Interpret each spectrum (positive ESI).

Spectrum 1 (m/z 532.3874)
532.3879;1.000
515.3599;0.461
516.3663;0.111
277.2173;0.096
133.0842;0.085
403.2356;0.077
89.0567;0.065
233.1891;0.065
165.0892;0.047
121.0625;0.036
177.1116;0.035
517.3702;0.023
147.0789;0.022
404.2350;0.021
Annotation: [M+NH4]+ of C28H50O8, probably CC(C)(C)CC(C)(C)c1ccc(OCCOCCOCCOCCOCCOCCOCCO)cc1. Likely class: Benzene and substituted derivatives. It comes off at 817 s.
Assigned peaks: 147.0789: C10H11O+ | 165.0892: C10H13O2+ | 277.2173: C18H29O2+ (piece *CCOCCOc1ccc(C(C)(C)CC(C)(C)C)cc1) | 515.3599: C28H51O8+ (loss of NH3) | 532.3879: C28H54NO8+ precursor
Possible structures for C28H50O8 [M+NH4]+ (probability): CC(C)(C)CC(C)(C)c1ccc(OCCOCCOCCOCCOCCOCCOCCO)cc1 0.76 | CCCCCC(C)(C)c1ccc(OCCOCCOCCOCCOCCOCCOCCO)cc1 0.04 | none of these 0.20

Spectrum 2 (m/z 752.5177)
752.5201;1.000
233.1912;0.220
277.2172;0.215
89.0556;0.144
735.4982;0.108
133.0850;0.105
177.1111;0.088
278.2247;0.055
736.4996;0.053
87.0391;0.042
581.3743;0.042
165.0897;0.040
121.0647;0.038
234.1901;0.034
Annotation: Likely formula C38H70O13 ([M+NH4]+, ion C38H74NO13+). This scan alone may not settle the call. It comes off at 788 s.
Assigned peaks: 121.0647: C8H9O+ | 133.0850: C6H13O3+ | 165.0897: C10H13O2+ | 177.1111: C8H17O4+ | 277.2172: C18H29O2+ | 752.5201: C38H74NO13+ precursor

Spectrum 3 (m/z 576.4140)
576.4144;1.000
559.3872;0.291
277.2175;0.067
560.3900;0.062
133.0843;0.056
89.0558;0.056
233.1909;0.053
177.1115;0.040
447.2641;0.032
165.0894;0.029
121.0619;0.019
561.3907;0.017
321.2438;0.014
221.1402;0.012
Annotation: [M+NH4]+ of C30H54O9, probably Anapoe-X-114, CC(C)(C)CC(C)(C)c1ccc(OCCOCCOCCOCCOCCOCCOCCOCCO)cc1. Likely class: Benzene and substituted derivatives. It comes off at 841 s.
Assigned peaks: 133.0843: C6H13O3+ (piece *CCOCCOCCO) | 165.0894: C10H13O2+ | 177.1115: C8H17O4+ (piece *CCOCCOCCOCCO) | 277.2175: C18H29O2+ (piece *CCOCCOc1ccc(C(C)(C)CC(C)(C)C)cc1) | 559.3872: C30H55O9+ (loss of NH3) | 576.4144: C30H58NO9+ precursor
Possible structures for C30H54O9 [M+NH4]+ (probability): Anapoe-X-114, CC(C)(C)CC(C)(C)c1ccc(OCCOCCOCCOCCOCCOCCOCCOCCO)cc1 0.75 | CCCCCCCCc1ccc(OCCOCCOCCOCCOCCOCCOCCOCCO)cc1 0.04 | none of these 0.21

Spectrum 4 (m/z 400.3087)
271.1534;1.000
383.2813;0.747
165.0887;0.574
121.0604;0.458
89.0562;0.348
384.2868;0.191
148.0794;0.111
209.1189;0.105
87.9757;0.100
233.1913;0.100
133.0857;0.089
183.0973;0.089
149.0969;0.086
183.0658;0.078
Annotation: Ion formula C22H42NO5+; adduct and structure open. This scan alone may not settle the call. It comes off at 829 s.

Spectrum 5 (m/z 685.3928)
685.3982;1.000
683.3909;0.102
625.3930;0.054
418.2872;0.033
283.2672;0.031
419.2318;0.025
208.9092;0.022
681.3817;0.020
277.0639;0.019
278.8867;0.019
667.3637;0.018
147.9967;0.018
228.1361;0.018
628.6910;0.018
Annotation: Reads as siloxane background ion. This scan alone may not settle the call. It comes off at 812 s.

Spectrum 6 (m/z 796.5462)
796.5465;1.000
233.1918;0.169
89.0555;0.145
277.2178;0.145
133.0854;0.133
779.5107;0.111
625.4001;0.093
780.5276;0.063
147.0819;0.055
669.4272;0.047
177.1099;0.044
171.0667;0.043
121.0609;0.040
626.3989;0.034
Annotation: Best ion formula, uncertain: C40H78NO14+. This scan alone may not settle the call. It comes off at 835 s.
Assigned peaks: 133.0854: C6H13O3+ | 177.1099: C8H17O4+ | 277.2178: C18H29O2+ | 779.5107: C40H75O14+ (loss of NH3) | 796.5465: C40H78NO14+ precursor

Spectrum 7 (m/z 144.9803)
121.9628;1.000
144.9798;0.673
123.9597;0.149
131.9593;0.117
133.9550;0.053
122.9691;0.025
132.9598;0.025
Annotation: Reads as inorganic or metal-containing ion. This scan alone may not settle the call. It comes off at 843 s.

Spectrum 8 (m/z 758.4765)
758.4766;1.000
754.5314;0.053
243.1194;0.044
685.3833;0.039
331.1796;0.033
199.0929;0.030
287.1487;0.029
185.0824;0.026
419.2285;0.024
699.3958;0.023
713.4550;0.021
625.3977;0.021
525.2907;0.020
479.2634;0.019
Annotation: Ion formula C32H72NO18+; adduct and structure open. This ion alone may not settle the call. It comes off at 813 s.

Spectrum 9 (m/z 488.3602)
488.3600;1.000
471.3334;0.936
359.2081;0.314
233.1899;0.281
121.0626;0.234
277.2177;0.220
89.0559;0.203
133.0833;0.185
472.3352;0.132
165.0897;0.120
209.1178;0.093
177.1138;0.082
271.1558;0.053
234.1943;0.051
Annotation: [M+NH4]+ of C26H46O7, probably CC(C)(C)CC(C)(C)c1ccc(OCCOCCOCCOCCOCCOCCO)cc1. Likely class: Benzene and substituted derivatives. It comes off at 786 s.
Assigned peaks: 165.0897: C10H13O2+ | 209.1178: C12H17O3+ | 359.2081: C18H31O7+ (piece *c1ccc(OCCOCCOCCOCCOCCOCCO)cc1) | 471.3334: C26H47O7+ (loss of NH3) | 488.3600: C26H50NO7+ precursor
Possible structures for C26H46O7 [M+NH4]+ (probability): CC(C)(C)CC(C)(C)c1ccc(OCCOCCOCCOCCOCCOCCO)cc1 0.76 | none of these 0.24

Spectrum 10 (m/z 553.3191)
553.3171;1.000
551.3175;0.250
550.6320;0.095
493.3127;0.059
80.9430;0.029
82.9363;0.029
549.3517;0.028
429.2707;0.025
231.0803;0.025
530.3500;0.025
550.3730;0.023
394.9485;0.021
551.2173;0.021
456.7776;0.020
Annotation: Best ion formula, uncertain: C28H50KO8+. This ion alone may not settle the call. It comes off at 838 s.

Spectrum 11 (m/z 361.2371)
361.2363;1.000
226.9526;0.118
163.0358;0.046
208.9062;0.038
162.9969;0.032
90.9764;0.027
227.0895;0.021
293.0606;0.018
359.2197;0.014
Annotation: Best ion formula, uncertain: C20H34NaO4+. This ion alone may not settle the call. It comes off at 848 s.

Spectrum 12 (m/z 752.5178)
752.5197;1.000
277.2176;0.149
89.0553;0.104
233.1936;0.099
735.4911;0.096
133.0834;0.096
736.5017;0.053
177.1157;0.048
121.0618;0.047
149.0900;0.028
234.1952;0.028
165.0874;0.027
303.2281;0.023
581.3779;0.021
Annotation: Ion formula C38H74NO13+; adduct and structure open. This scan alone may not settle the call. It comes off at 824 s.

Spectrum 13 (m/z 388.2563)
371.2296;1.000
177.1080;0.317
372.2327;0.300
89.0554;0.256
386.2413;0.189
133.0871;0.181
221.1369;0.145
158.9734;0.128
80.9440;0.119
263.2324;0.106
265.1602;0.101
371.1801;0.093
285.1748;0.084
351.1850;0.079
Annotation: Ion formula C16H38NO9+; adduct and structure open. This scan alone may not settle the call. It comes off at 826 s.

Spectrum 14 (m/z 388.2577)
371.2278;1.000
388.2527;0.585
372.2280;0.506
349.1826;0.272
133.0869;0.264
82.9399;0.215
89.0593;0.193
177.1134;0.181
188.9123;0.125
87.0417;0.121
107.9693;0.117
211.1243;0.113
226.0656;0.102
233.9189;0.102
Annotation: [M+NH4]+ of C16H34O9, probably Octaethylene glycol, OCCOCCOCCOCCOCCOCCOCCOCCO. This scan alone may not settle the call. It comes off at 804 s.
Assigned peaks: 89.0593: C4H9O2+ (piece *CCOCCO) | 133.0869: C6H13O3+ (piece *CCOCCOCCO) | 371.2278: C16H35O9+ (loss of NH3) | 388.2527: C16H38NO9+ precursor
Possible structures for C16H34O9 [M+NH4]+ (probability): Octaethylene glycol, OCCOCCOCCOCCOCCOCCOCCOCCO 0.80 | none of these 0.20

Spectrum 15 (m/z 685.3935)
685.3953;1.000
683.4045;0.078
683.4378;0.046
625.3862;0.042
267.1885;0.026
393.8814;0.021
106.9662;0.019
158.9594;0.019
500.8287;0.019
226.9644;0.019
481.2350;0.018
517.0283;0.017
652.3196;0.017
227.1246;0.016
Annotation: Ion formula C34H62KO11+; adduct and structure open. This ion alone may not settle the call. It comes off at 845 s.

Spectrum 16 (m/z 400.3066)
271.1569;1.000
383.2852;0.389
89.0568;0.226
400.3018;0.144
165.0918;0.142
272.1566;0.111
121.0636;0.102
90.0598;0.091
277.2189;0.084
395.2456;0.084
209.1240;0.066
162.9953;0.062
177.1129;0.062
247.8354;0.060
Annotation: Best ion formula, uncertain: C22H42NO5+. Some main peaks are unassigned, so the spectrum may be mixed. It comes off at 793 s.

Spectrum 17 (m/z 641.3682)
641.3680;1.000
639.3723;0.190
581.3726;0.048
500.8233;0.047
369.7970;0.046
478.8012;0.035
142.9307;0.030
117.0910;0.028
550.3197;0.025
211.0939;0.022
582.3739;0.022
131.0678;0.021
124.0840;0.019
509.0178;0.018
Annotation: Ion formula C32H58KO10+; adduct and structure open. This ion alone may not settle the call. It comes off at 799 s.

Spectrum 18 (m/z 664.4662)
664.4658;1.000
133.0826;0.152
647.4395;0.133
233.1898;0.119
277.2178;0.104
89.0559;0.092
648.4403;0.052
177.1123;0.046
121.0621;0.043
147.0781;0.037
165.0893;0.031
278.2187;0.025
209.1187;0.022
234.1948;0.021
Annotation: Ion formula C34H66NO11+; adduct and structure open. Likely class: Benzene and substituted derivatives. It comes off at 787 s.
Assigned peaks: 165.0893: C10H13O2+ | 177.1123: C8H17O4+ | 277.2178: C18H29O2+ | 647.4395: C34H63O11+ (loss of NH3) | 664.4658: C34H66NO11+ precursor

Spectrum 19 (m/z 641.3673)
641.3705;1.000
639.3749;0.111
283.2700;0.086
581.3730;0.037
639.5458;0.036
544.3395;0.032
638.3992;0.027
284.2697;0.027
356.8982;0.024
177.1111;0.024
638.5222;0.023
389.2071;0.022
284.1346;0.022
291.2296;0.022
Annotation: Ion formula C32H58KO10+; adduct and structure open. This ion alone may not settle the call. It comes off at 833 s.

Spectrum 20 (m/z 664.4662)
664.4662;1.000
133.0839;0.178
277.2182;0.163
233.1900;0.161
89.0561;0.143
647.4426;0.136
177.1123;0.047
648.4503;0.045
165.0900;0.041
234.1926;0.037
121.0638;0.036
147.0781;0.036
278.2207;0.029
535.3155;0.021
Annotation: Ion formula C34H66NO11+; adduct and structure open. This scan alone may not settle the call. It comes off at 817 s.

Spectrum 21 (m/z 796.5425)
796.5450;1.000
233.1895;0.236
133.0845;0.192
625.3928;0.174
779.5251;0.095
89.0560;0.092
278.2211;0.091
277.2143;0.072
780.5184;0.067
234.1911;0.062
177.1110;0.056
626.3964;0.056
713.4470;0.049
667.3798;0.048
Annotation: Ion formula C40H78NO14+; adduct and structure open. This scan alone may not settle the call. It comes off at 800 s.
Assigned peaks: 133.0845: C6H13O3+ | 177.1110: C8H17O4+ | 277.2143: C18H29O2+ | 796.5450: C40H78NO14+ precursor

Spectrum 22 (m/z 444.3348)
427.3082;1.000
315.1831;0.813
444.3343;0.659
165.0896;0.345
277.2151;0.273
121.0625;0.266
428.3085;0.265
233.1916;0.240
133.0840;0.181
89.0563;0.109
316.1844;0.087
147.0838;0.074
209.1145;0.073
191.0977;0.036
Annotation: Ion formula C24H46NO6+; adduct and structure open. This scan alone may not settle the call. It comes off at 821 s.

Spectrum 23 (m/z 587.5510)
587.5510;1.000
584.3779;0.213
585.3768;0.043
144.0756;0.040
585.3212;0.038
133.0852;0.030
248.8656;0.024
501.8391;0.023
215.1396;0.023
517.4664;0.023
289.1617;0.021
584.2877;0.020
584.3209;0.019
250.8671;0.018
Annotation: Ion formula C36H72N2NaO2+; adduct and structure open. This ion alone may not settle the call. It comes off at 790 s.

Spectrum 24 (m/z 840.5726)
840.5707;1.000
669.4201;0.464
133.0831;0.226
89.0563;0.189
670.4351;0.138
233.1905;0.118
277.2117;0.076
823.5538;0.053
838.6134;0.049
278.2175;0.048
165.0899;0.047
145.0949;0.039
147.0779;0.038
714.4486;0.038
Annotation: Ion formula C42H82NO15+; adduct and structure open. This scan alone may not settle the call. It comes off at 811 s.

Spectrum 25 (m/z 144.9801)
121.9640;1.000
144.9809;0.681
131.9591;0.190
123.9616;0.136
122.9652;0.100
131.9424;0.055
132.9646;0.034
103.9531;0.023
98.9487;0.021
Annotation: Reads as inorganic or metal-containing ion. It comes off at 810 s.

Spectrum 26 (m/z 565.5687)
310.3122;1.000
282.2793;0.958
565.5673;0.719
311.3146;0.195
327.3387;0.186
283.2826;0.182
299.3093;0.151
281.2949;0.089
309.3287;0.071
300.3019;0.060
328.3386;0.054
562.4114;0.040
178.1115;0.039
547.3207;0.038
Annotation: [M+H]+ of C36H72N2O2; probably N-[2-(hexadecanoylamino)ethyl]octadecanamide, CCCCCCCCCCCCCCCCCC(=O)NCCNC(=O)CCCCCCCCCCCCCCC or a near isomer. It comes off at 789 s.
Assigned peaks: 281.2949: C18H37N2+ | 282.2793: C18H36NO+ | 310.3122: C20H40NO+ | 327.3387: C20H43N2O+ | 565.5673: C36H73N2O2+ precursor
Possible structures for C36H72N2O2 [M+H]+ (probability): N-[2-(hexadecanoylamino)ethyl]octadecanamide, CCCCCCCCCCCCCCCCCC(=O)NCCNC(=O)CCCCCCCCCCCCCCC 0.71 | none of these 0.29

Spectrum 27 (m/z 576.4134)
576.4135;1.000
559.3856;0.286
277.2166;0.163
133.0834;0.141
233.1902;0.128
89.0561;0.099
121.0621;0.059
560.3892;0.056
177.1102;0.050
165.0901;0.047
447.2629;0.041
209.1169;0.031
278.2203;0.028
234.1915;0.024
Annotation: [M+NH4]+ of C30H54O9, probably Anapoe-X-114, CC(C)(C)CC(C)(C)c1ccc(OCCOCCOCCOCCOCCOCCOCCOCCO)cc1. Likely class: Benzene and substituted derivatives. It comes off at 806 s.
Assigned peaks: 165.0901: C10H13O2+ | 177.1102: C8H17O4+ (piece *CCOCCOCCOCCO) | 209.1169: C12H17O3+ | 277.2166: C18H29O2+ (piece *CCOCCOc1ccc(C(C)(C)CC(C)(C)C)cc1) | 559.3856: C30H55O9+ (loss of NH3) | 576.4135: C30H58NO9+ precursor
Possible structures for C30H54O9 [M+NH4]+ (probability): Anapoe-X-114, CC(C)(C)CC(C)(C)c1ccc(OCCOCCOCCOCCOCCOCCOCCOCCO)cc1 0.74 | CCCCCCCCc1ccc(OCCOCCOCCOCCOCCOCCOCCOCCO)cc1 0.04 | none of these 0.22

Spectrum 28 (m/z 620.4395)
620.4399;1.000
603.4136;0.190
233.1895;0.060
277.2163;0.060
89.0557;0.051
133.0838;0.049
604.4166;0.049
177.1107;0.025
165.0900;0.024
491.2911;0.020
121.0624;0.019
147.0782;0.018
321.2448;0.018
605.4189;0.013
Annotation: [M+NH4]+ of C32H58O10; best candidate, uncertain: Igepal CA, CC(C)(C)CC(C)(C)c1ccc(OCCOCCOCCOCCOCCOCCOCCOCCOCCO)cc1. Likely class: Benzene and substituted derivatives. It comes off at 812 s.
Assigned peaks: 165.0900: C10H13O2+ | 177.1107: C8H17O4+ | 277.2163: C18H29O2+ | 603.4136: C32H59O10+ (loss of NH3) | 620.4399: C32H62NO10+ precursor
Possible structures for C32H58O10 [M+NH4]+ (probability): Igepal CA, CC(C)(C)CC(C)(C)c1ccc(OCCOCCOCCOCCOCCOCCOCCOCCOCCO)cc1 0.60 | CCCCCCCCc1ccc(OCCOCCOCCOCCOCCOCCOCCOCCOCCO)cc1 0.13 | none of these 0.27

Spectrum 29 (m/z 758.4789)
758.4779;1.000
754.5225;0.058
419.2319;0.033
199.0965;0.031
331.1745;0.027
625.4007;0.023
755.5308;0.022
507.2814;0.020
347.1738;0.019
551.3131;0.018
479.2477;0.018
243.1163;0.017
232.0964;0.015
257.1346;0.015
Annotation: Best ion formula, uncertain: C32H72NO18+. This ion alone may not settle the call. It comes off at 844 s.

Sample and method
Source: Citrus sinensis
Mass spectrometer: maXis 4G
Extract: ethanol (100%)
Material: leaf
Data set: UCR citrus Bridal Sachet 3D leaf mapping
Keywords: citrus, orange, HLB, greening, leaf
